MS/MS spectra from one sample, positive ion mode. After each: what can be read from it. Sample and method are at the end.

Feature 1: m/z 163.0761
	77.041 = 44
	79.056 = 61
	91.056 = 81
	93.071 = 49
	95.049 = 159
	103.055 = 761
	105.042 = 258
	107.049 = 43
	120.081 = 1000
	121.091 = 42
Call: Precursor loses C2H4O2 to 103.055. Fragments with one fitting formula: 79.056 C6H7+. tR 37 s.

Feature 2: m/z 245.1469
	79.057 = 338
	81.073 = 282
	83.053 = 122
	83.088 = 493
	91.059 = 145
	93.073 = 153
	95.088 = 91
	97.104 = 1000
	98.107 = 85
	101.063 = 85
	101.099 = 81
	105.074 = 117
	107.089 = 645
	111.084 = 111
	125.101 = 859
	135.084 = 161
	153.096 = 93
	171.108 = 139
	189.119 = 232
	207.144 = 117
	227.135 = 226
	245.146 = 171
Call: Precursor loses H2O to 227.135. tR 207 s.

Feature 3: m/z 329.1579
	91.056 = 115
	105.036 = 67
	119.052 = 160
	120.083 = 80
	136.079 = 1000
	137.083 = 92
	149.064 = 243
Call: Tentative composition C15H25N2O4S+. tR 161 s.
Annotated peaks: 105.036: C4H9OS+ | 119.052: C5H11OS+ | 120.083: C5H14NS+ | 136.079: C5H14NOS+ | 149.064: C6H13O2S+

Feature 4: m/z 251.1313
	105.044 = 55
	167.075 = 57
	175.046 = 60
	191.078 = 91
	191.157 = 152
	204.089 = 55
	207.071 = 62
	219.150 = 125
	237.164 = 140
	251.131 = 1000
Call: Tentative composition C14H19O4+. May be an in-source fragment. tR 150 s.

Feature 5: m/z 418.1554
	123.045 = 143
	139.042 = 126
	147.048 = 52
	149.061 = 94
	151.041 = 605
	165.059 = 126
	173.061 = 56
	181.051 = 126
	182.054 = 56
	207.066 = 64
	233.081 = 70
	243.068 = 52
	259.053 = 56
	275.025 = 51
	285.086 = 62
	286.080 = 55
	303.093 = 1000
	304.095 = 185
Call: Ion C21H24NO8+, likely [M+H]+ of C21H23NO8; structure open. Likely class: Flavonoids. This scan alone may not settle the call. tR 109 s.
Possible structures for C21H23NO8 [M+H]+ (probability): O=C(O)C1CCCN1Cc1c(O)cc(O)c2c1OC(c1ccc(O)c(O)c1)C(O)C2 (in silico) (0.15) | other (0.85)
Annotated peaks: 123.045: C7H7O2+ | 149.061: C9H9O2+ | 173.061: C11H9O2+ | 181.051: C9H9O4+ | 207.066: C11H11O4+ | 233.081: C13H13O4+ | 243.068: C14H11O4+

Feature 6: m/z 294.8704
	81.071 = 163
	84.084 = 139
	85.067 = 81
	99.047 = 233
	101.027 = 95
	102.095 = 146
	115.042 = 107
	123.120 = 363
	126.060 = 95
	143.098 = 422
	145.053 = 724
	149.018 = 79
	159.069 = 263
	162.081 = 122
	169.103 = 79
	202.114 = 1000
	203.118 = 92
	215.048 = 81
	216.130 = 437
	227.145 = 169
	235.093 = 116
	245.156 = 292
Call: Fragments with one fitting formula: 85.067 C5H9O+, 81.071 C6H9+. tR 184 s.

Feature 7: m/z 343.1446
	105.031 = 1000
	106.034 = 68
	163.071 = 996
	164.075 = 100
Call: Tentative formulas, best first: C14H23N4O4S+, score 0.11. tR 396 s.

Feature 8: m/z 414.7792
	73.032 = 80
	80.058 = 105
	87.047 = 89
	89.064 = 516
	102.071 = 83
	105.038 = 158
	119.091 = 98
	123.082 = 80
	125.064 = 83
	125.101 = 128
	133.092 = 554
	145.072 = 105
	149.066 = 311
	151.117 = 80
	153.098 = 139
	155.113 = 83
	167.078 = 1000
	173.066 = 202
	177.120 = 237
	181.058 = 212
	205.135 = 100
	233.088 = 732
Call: No confident match or formula. tR 225 s.

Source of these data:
Organism or sample type: Homo sapiens
Acquired on: maXis
Preparation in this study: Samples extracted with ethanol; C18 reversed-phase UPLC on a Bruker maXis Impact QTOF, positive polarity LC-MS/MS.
Sample: material: oral cavity swab; method: C18 RP-UPLC maXis Impact positive mode; clinical group: healthy late preterm infant
Tags: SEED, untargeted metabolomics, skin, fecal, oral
